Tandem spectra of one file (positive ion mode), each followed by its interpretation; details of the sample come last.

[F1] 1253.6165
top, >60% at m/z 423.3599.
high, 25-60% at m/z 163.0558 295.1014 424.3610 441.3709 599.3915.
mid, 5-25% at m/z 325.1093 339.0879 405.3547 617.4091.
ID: C59H97O28+; most likely C59H96O28 as [M+H]+. No structure assigned. RT 259 s.

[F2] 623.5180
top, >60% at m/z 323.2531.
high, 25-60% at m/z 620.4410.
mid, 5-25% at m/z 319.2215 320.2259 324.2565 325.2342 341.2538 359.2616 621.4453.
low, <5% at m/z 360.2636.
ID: Ion formula C36H72NaO6+; adduct and structure open. RT 452 s.

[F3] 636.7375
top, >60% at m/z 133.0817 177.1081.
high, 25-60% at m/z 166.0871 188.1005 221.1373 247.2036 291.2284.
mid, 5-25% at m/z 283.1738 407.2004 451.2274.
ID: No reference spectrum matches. No formula scored well. RT 407 s.

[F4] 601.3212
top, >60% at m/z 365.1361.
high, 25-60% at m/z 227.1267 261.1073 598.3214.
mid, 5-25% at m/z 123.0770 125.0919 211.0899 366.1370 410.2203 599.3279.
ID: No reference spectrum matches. No formula scored well. RT 360 s.

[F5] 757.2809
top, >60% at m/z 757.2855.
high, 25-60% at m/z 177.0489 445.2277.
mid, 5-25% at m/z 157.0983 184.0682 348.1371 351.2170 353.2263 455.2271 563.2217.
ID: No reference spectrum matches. No formula scored well. RT 307 s.

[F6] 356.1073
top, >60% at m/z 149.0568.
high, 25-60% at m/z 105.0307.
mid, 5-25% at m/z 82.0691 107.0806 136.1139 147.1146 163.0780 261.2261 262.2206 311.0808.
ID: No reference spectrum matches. No formula scored well. Low-mass fragments fit 107.0806 C3H11N2O2+. RT 384 s.

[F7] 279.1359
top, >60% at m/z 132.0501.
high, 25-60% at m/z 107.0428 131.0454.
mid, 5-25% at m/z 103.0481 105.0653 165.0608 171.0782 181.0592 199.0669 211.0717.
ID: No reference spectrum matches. No formula scored well. Low-mass fragments fit 105.0653 C3H9N2O2+. RT 330 s.

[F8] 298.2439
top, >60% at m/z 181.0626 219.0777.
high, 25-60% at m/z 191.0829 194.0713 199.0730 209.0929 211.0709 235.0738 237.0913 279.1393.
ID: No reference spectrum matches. No formula scored well. RT 347 s.

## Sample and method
Organism: Homo sapiens
Instrument: maXis
Study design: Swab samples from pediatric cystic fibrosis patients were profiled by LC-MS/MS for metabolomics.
Clinical group: pediatric cystic fibrosis
Method: maXis LC-MS/MS
Study: Pediatric CF samples
